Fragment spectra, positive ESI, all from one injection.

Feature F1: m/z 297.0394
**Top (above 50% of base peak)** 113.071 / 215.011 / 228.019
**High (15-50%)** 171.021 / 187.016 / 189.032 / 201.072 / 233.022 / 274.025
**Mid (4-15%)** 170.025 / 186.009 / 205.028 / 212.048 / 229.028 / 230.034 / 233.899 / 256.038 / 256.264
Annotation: Candidate ion formulas, none certain: C10H15Cl2N2O4+ 0.09. Low-mass fragments fit 113.071 C5H9N2O+. RT = 470 s

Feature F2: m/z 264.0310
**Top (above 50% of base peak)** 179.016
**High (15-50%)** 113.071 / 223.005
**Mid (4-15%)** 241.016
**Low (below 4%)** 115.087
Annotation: Candidate ion formulas, none certain: C12H10NO4S+ 0.19. RT = 414 s

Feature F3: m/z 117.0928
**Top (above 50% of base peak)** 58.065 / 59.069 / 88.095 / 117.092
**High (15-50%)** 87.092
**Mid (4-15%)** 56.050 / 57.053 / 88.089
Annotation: Best ion formula, uncertain: C5H11N2O+. What was isolated is the M+2 isotope of that ion. RT = 496 s

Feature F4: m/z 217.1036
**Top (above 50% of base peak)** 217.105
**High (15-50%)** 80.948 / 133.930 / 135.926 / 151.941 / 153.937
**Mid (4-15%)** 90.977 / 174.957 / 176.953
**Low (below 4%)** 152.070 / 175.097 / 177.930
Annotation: Reads as inorganic or metal-containing ion. Estimated probability 0.80. RT = 491 s

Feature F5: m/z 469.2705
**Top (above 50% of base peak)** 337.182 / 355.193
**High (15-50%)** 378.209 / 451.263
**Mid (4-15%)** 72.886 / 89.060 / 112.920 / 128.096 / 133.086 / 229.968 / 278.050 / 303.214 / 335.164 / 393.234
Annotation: Candidate ion formulas, none certain: C24H41N2O5S+ 0.19. Precursor loses C3H9NO2 to 378.209. Low-mass fragments fit 133.086 C6H13O3+, 89.060 C4H9O2+. RT = 465 s

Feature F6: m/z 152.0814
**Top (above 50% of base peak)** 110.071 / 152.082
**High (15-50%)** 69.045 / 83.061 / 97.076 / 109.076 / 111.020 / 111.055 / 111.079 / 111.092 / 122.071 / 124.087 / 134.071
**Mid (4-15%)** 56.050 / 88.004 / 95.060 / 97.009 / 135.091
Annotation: C7H10N3O+; most likely C7H9N3O as [M+H]+. No structure assigned. Estimated probability 0.81. RT = 568 s.
Annotated peaks: 152.082 precursor; 134.071 C7H8N3+ (loss of H2O); 124.087 C6H10N3+ (loss of CO); 122.071 C6H8N3+ (loss of CH2O); 111.055 C5H7N2O+ (loss of C2H3N); 110.071 C5H8N3+ (loss of C2H2O); 109.076 C6H9N2+ (loss of HNCO); 97.076 C5H9N2+ (loss of C2HNO); 95.060 C5H7N2+ (loss of C2H3NO); 83.061 C4H7N2+ (loss of C3H3NO); 69.045 C3H5N2+ (loss of C4H5NO); 56.050 C3H6N+ (loss of C4H4N2O)

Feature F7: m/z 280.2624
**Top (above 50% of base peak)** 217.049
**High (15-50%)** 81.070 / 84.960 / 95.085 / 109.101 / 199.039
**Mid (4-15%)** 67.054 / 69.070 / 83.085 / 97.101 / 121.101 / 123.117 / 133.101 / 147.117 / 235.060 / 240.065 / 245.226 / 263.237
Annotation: Best ion formula, uncertain: C18H34NO+. Another ion of the same compound would help confirm this. Much of the strong signal is not assigned to this ion. RT = 399 s

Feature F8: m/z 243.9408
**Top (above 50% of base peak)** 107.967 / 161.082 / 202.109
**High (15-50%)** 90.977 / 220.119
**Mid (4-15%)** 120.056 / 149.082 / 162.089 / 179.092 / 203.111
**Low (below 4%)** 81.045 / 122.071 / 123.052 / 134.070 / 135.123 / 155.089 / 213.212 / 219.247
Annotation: Probably not a sample metabolite as such: salt cluster ion, C2H2NO7Na4+. Estimated probability 0.96. RT = 538 s

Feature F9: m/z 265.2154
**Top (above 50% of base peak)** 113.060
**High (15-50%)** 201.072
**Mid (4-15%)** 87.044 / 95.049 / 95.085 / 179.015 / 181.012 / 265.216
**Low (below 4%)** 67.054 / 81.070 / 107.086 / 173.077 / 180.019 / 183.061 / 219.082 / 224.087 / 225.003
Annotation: Best ion formula, uncertain: C17H29O2+. Estimated probability 0.53. RT = 418 s.
Annotated peaks: 265.216 precursor; 113.060 C6H9O2+; 95.085 C7H11+; 95.049 C6H7O+; 87.044 C4H7O2+

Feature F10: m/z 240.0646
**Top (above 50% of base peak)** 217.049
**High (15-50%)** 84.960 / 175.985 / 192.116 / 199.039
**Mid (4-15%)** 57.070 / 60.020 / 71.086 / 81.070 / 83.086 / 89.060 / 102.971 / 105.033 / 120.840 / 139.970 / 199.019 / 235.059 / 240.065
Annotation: Probably not a sample metabolite as such: calcium adduct ion, CaC8H14N3O3+. Estimated probability 0.84. RT = 457 s

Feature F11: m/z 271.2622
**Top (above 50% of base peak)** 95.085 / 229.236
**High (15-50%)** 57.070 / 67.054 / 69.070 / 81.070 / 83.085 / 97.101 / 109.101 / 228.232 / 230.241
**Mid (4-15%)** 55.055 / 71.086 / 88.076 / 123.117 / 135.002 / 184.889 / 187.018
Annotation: C17H35O2+; most likely C17H34O2 as [M+H]+. No structure assigned. Estimated probability 0.77. RT = 459 s.
Annotated peaks: 123.117 C9H15+; 109.101 C8H13+; 97.101 C7H13+; 95.085 C7H11+; 83.085 C6H11+; 81.070 C6H9+; 71.086 C5H11+; 69.070 C5H9+; 67.054 C5H7+; 57.070 C4H9+; 55.055 C4H7+

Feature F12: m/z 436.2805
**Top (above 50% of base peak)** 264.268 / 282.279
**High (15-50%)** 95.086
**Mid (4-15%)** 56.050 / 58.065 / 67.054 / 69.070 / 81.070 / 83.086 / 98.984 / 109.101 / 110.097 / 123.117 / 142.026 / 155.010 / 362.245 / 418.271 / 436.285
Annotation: Tentatively the lipid LPE O-16:2 (C21H42NO6P, [M+H]+). Estimated probability 0.68. RT = 400 s.
Annotated peaks: 436.285 precursor; 418.271 C21H41NO5P+ (loss of H2O); 362.245 C18H37NO4P+ (loss of C3H6O2); 282.279 C18H36NO+; 264.268 C18H34N+; 155.010 C3H8O5P+; 142.026 C2H9NO4P+; 123.117 C9H15+; 110.097 C7H12N+; 109.101 C8H13+; 98.984 H4O4P+; 95.086 C7H11+; 83.086 C6H11+; 81.070 C6H9+; 69.070 C5H9+; 67.054 C5H7+; 58.065 C3H8N+; 56.050 C3H6N+

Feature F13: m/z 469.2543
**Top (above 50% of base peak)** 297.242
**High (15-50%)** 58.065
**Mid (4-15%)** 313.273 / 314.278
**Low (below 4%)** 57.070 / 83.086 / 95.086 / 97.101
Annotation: C21H42O9P+; most likely C21H41O9P as [M+H]+. No structure assigned. Class: Glycerophospholipids. Estimated probability 0.91. RT = 422 s.
Annotated peaks: 313.273 C19H37O3+; 297.242 C18H33O3+

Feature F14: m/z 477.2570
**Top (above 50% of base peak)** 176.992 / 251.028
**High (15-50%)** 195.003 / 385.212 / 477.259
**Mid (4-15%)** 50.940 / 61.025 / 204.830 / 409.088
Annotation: Tentatively the lipid LPG O-15:1 (C21H43O8P, [M+Na]+). Estimated probability 0.59. RT = 505 s.
Annotated peaks: 477.259 precursor; 251.028 C6H13NaO7P+; 195.003 C3H9NaO6P+; 176.992 C3H7NaO5P+

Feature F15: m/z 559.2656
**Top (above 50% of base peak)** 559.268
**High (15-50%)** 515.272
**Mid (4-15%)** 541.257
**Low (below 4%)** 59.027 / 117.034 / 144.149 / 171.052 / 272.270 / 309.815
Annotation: Precursor loses H2O to 541.257. Low-mass fragments fit 144.149 C7H18N3+. RT = 550 s

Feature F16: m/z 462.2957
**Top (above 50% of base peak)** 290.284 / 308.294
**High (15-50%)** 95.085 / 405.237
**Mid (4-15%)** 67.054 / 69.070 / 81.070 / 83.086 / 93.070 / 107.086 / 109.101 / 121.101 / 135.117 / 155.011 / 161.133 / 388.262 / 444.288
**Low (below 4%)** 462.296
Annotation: Likely the lipid LPE O-18:3 (C23H44NO6P, [M+H]+). Estimated probability 0.82. RT = 413 s.
Annotated peaks: 462.296 precursor; 444.288 C23H43NO5P+ (loss of H2O); 388.262 C20H39NO4P+ (loss of C3H6O2); 308.294 C20H38NO+; 290.284 C20H36N+; 161.133 C12H17+; 155.011 C3H8O5P+; 135.117 C10H15+; 121.101 C9H13+; 109.101 C8H13+; 107.086 C8H11+; 95.085 C7H11+; 93.070 C7H9+; 83.086 C6H11+; 81.070 C6H9+; 69.070 C5H9+; 67.054 C5H7+

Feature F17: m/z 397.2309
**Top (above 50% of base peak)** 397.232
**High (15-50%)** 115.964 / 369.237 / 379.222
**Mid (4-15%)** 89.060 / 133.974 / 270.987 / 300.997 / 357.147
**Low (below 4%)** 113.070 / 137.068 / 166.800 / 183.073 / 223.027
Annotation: Precursor loses H2O to 379.222, CO to 369.237. Low-mass fragments fit 89.060 C4H9O2+. Possible markers: 89.060 (polyethylene glycol unit). RT = 447 s

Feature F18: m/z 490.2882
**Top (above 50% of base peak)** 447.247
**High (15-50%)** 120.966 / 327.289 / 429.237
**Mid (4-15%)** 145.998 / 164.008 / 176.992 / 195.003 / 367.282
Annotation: Tentatively the lipid LPE 17:0 (C22H46NO7P, [M+Na]+). Estimated probability 0.97. RT = 441 s.
Annotated peaks: 447.247 C20H41NaO7P+ (loss of C2H5N); 429.237 C20H39NaO6P+ (loss of C2H7NO); 367.282 C20H40NaO4+; 327.289 C20H39O3+; 195.003 C3H9NaO6P+; 176.992 C3H7NaO5P+; 164.008 C2H8NNaO4P+; 145.998 C2H6NNaO3P+

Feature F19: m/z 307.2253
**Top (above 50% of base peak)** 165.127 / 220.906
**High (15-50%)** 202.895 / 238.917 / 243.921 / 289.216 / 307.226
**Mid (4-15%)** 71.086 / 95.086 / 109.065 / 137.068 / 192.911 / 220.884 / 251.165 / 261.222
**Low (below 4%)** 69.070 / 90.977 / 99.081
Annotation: The ion is C19H31O3+. Much of the strong signal is not assigned to this ion. RT = 411 s

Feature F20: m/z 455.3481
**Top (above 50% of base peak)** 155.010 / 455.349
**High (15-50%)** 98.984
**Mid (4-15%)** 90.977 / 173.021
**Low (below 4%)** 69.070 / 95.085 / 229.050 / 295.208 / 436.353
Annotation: Candidate ion formulas, none certain: C28H48NaO3+ 0.09. RT = 500 s

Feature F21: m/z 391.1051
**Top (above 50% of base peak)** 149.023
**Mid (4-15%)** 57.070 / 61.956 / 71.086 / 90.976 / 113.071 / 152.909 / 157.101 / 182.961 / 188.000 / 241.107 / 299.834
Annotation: The ion is C21H21NaO4P+. Another ion of the same compound would help confirm this. RT = 470 s

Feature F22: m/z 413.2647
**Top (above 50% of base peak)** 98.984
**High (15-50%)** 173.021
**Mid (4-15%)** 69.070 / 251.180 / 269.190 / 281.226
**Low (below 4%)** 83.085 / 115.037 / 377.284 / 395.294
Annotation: C19H42O7P+; most likely C19H41O7P as [M+H]+. No structure assigned. Estimated probability 0.76. RT = 417 s.
Annotated peaks: 173.021 C3H10O6P+; 98.984 H4O4P+; 69.070 C5H9+
Chance of each structure for C19H41O7P [M+H]+: CCCCCCCCCCCCCCCC(O)OCC(O)COP(=O)(O)O, p=0.21; CCCCCCCCCCCCCCC(O)COP(=O)(O)OCC(O)CO (in silico), p=0.06; something else, p=0.73

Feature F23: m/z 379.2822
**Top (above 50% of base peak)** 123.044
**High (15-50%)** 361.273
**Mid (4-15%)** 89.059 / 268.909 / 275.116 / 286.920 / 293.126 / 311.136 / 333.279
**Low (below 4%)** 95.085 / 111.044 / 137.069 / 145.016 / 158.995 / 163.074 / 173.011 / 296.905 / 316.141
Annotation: Candidate ion formulas, none certain: C23H39O4+ 0.94. Under C23H39O4+: assigned ions: 361.273 C23H37O3+, 333.279 C22H37O2+, 123.044 C7H7O2+. Precursor loses H2O to 361.273. RT = 452 s

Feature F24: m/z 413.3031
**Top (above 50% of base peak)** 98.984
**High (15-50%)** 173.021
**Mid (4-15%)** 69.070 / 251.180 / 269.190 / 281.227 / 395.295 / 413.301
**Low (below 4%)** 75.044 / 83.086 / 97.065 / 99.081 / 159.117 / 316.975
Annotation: Best ion formula, uncertain: C27H41O3+. A better scan would help confirm this. Much of the strong signal is not assigned to this ion. RT = 418 s

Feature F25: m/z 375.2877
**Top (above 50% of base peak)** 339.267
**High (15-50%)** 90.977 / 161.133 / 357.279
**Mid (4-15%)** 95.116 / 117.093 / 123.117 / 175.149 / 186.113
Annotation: The ion is C24H39O3+. RT = 468 s

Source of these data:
Source: Pan troglodytes
Acquired on: Q Exactive
Study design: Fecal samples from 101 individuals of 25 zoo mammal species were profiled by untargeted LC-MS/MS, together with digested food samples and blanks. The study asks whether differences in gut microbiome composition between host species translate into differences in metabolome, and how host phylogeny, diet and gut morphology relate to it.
Material: feces
Extract: 50% methanol
Method: LC-MS/MS, Q Exactive, DDA
Project: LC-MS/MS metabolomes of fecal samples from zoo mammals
